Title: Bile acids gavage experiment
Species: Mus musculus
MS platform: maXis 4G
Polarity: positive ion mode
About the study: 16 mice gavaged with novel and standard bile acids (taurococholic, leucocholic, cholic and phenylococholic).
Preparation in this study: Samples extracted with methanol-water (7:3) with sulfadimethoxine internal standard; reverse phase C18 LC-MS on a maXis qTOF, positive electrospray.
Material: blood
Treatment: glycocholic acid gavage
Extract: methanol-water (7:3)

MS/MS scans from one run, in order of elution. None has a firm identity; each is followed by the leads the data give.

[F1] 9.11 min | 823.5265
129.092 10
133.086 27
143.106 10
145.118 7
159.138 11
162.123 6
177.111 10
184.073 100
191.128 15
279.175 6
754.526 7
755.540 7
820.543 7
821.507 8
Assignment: A weak lead: PS 39:6, C45H76NO10P, [M+H]+. The selected precursor is its M+1 isotope peak. (p = 0.66)

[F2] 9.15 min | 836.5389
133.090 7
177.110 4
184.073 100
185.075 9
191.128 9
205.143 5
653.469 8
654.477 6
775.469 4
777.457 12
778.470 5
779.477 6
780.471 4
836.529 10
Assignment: Ion formula probably C46H79NO10P+. Class: Glycerophospholipids. This scan alone may not settle the call. (p = 0.78).
Fragment ions: 191.128 C9H19O4+; 205.143 C10H21O4+; 778.470 C42H69NO10P+ (C4H10 lost)

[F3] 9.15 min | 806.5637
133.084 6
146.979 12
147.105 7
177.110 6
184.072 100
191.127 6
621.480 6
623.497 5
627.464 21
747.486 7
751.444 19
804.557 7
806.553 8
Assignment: Ion C46H81NO8P+, likely [M+H]+ of C46H80NO8P; structure open. Class: Glycerophospholipids. (p = 0.87).
Fragment ions: 191.127 C9H19O4+; 621.480 C34H70O7P+ (C12H11NO lost)

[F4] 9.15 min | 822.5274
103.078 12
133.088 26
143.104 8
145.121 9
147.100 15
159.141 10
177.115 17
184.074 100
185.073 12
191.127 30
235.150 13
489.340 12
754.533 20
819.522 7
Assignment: Ion formula probably C45H77NO10P+. Class: Glycerophospholipids. (p = 0.66).
Fragment ions: 145.121 C8H17O2+; 191.127 C9H19O4+

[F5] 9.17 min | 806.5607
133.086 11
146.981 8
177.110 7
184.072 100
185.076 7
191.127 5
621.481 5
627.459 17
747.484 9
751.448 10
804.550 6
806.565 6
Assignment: Ion formula probably C46H81NO8P+. (p = 0.56).
Fragment ions: 191.127 C9H19O4+; 621.481 C34H70O7P+ (C12H11NO lost); 806.565 C46H81NO8P+ precursor

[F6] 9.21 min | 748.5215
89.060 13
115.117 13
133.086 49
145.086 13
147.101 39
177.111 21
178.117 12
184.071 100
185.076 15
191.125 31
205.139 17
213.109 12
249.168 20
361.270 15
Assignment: Ion formula probably C43H75NO7P+. This scan alone may not settle the call. (p = 0.56).
Fragment ions: 145.086 C7H13O3+; 147.101 C7H15O3+

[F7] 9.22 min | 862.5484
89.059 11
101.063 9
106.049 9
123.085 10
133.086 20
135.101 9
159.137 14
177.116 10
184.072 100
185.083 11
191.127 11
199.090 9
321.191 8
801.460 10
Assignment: Low-mass fragments fit 135.101 C6H15O3+, 106.049 C3H8NO3+, 89.059 C4H9O2+.

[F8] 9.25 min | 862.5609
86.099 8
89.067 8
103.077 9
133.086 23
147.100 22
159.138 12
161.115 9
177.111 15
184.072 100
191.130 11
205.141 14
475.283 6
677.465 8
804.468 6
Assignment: Ion formula probably C48H81NO10P+. (p = 0.59).
Fragment ions: 159.138 C9H19O2+; 475.283 C24H44O7P+

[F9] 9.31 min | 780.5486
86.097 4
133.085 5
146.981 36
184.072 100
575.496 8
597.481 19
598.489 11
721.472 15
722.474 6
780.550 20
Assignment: Ion formula probably C42H80NNaO8P+. Class: Glycerophospholipids. (p = 0.62).
Fragment ions: 86.097 C5H12N+; 146.981 C2H5NaO4P+; 598.489 C33H70NNaO4P+ (C9H10O4 lost); 721.472 C39H71NaO8P+ (C3H9N lost); 780.550 C42H80NNaO8P+ precursor

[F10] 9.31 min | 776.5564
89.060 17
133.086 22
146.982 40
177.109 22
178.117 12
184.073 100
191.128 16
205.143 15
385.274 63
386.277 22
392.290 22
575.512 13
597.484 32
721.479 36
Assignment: Ion C45H79NO7P+, likely [M+H-H2O]+ of C45H80NO8P; structure open. Class: Glycerophospholipids. (p = 0.76).
Fragment ions: 191.128 C9H19O4+; 205.143 C10H21O4+; 392.290 C20H43NO4P+

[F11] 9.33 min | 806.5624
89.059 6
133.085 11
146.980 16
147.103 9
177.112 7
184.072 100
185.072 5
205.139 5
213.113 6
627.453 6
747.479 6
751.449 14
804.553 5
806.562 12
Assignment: Ion formula probably C46H81NO8P+. Class: Glycerophospholipids. (p = 0.64).
Fragment ions: 213.113 C11H17O4+; 627.453 C39H64O4P+ (C7H17NO4 lost); 806.562 C46H81NO8P+ precursor

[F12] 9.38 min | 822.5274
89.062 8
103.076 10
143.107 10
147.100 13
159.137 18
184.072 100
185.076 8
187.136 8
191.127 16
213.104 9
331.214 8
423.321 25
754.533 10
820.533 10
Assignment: A weak lead: PS 39:6, C45H76NO10P, [M+H]+. (p = 0.56).
Fragment ions: 103.076 C5H11O2+; 143.107 C8H15O2+; 147.100 C7H15O3+; 159.137 C9H19O2+; 191.127 C9H19O4+; 423.321 C22H48O5P+

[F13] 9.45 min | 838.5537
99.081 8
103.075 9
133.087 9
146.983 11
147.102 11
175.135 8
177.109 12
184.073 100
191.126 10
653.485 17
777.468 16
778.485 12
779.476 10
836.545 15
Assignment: Likely the lipid PC 38:6;O2 (C46H80NO10P, [M+H]+). (p = 0.76).
Fragment ions: 99.081 C6H11O+; 103.075 C5H11O2+; 146.983 C4H4O4P+; 147.102 C7H15O3+

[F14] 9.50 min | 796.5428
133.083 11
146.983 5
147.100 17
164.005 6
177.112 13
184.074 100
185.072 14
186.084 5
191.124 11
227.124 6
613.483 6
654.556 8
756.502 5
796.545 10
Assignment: Ion formula probably C44H79NO9P+. (p = 0.66).
Fragment ions: 146.983 C4H4O4P+; 147.100 C7H15O3+; 796.545 C44H79NO9P+ precursor

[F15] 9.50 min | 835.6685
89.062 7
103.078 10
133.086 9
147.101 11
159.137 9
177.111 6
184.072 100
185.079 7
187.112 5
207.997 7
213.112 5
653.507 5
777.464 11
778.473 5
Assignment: Likely the lipid SM 44:5;O2 (C49H91N2O6P, [M+H]+). (p = 0.76).
Fragment ions: 147.101 C7H15O3+; 159.137 C9H19O2+; 187.112 C13H15O+

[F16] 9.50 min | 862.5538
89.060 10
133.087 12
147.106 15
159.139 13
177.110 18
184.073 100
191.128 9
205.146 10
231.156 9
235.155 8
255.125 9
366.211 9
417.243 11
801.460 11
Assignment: Ion formula probably C46H82NNaO10P+. This ion alone may not settle the call. (p = 0.86).
Fragment ions: 159.139 C9H19O2+; 191.128 C9H19O4+; 235.155 C11H23O5+

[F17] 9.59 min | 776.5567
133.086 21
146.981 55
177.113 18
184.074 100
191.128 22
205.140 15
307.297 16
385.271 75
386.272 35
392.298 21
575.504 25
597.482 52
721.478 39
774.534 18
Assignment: Ion formula probably C45H79NO7P+. Class: Glycerophospholipids. (p = 0.75).
Fragment ions: 191.128 C9H19O4+; 307.297 C21H39O+; 575.504 C37H67O4+

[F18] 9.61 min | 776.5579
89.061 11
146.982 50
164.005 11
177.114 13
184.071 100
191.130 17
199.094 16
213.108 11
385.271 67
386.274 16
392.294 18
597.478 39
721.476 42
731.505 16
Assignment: Ion formula probably C45H79NO7P+. Class: Glycerophospholipids. (p = 0.66).
Fragment ions: 731.505 C43H72O7P+ (C2H7N lost)

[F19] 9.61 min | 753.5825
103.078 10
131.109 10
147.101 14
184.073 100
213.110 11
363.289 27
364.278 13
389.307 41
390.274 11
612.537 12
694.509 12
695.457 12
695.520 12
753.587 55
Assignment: Ion formula probably C41H83N2NaO6P+. This ion alone may not settle the call. (p = 0.56).
Fragment ions: 147.101 C7H15O3+; 694.509 C38H74NNaO6P+ (C3H9N lost); 753.587 C41H83N2NaO6P+ precursor

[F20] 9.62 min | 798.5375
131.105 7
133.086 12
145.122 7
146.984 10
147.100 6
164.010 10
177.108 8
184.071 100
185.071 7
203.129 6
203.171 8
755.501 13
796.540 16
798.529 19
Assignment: Ion formula probably C45H78NNaO7P+. This scan alone may not settle the call. (p = 0.57).
Fragment ions: 131.105 C7H15O2+; 145.122 C8H17O2+; 146.984 C4H4O4P+; 147.100 C7H15O3+; 203.129 C10H19O4+; 755.501 C43H73NaO7P+ (C2H5N lost)

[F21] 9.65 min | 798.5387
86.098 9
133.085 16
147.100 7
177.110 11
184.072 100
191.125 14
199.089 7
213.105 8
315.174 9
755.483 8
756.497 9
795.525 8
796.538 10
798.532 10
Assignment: Ion formula probably C45H78NNaO7P+. This scan alone may not settle the call. (p = 0.65).
Fragment ions: 86.098 C5H12N+; 147.100 C7H15O3+; 756.497 C42H72NNaO7P+ (C3H6 lost); 798.532 C45H78NNaO7P+ precursor

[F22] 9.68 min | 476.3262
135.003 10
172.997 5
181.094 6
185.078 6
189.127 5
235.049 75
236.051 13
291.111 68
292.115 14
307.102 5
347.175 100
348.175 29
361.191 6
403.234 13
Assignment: The ion is C28H47NO3P+. This scan alone may not settle the call. Much of the strong signal is not assigned to this ion.

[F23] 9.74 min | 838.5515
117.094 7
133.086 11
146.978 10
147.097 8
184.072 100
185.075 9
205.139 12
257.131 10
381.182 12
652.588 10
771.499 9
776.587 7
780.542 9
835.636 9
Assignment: Ion formula probably C46H81NO10P+. This scan alone may not settle the call. (p = 0.75).
Fragment ions: 771.499 C45H72O8P+ (CH9NO2 lost)

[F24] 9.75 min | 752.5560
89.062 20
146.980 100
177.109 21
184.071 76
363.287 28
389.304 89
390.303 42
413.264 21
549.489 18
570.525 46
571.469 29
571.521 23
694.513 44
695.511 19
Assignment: Ion formula probably C43H79NO7P+. Class: Glycerophospholipids. (p = 0.76).
Fragment ions: 363.287 C23H39O3+; 389.304 C25H41O3+; 413.264 C19H42O7P+; 549.489 C35H65O4+; 570.525 C38H68NO2+ (C5H11O5P lost); 571.469 C37H63O4+ (C6H16NO3P lost); 694.513 C40H73NO6P+ (C3H6O lost)

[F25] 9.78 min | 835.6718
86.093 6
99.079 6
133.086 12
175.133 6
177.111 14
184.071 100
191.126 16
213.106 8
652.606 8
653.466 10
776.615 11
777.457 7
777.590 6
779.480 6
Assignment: Ion formula probably C49H92N2O6P+. This scan alone may not settle the call.

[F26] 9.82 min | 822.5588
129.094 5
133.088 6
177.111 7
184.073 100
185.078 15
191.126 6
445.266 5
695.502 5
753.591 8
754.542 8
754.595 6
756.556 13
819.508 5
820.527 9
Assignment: Ion C46H81NO9P+, likely [M+H]+ of C46H80NO9P; structure open. (p = 0.76).
Fragment ions: 191.126 C9H19O4+; 695.502 C40H72O7P+ (C6H9NO2 lost); 754.542 C42H77NO8P+ (C4H4O lost); 756.556 C42H79NO8P+ (C4H2O lost)

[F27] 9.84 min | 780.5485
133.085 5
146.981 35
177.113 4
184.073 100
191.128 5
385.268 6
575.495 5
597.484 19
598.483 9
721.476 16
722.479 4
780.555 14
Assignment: Ion formula probably C42H80NNaO8P+. Class: Glycerophospholipids. (p = 0.62).
Fragment ions: 146.981 C2H5NaO4P+; 191.128 C9H19O4+; 721.476 C39H71NaO8P+ (C3H9N lost); 780.555 C42H80NNaO8P+ precursor

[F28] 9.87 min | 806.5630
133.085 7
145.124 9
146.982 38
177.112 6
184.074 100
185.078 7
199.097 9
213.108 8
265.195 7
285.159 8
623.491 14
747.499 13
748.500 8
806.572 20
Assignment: Likely the lipid PC 38:6 (C46H80NO8P, [M+H]+). (p = 0.84).
Fragment ions: 199.097 C10H15O4+; 265.195 C20H25+; 285.159 C15H26O3P+; 747.499 C43H72O8P+ (C3H9N lost); 806.572 C46H81NO8P+ precursor

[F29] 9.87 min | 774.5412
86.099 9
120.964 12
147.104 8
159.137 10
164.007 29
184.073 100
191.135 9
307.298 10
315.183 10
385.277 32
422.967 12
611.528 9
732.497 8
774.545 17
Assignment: Ion formula probably C45H77NO7P+. Class: Glycerophospholipids. (p = 0.76).
Fragment ions: 159.137 C9H19O2+; 307.298 C21H39O+; 732.497 C42H71NO7P+ (C3H6 lost); 774.545 C45H77NO7P+ precursor
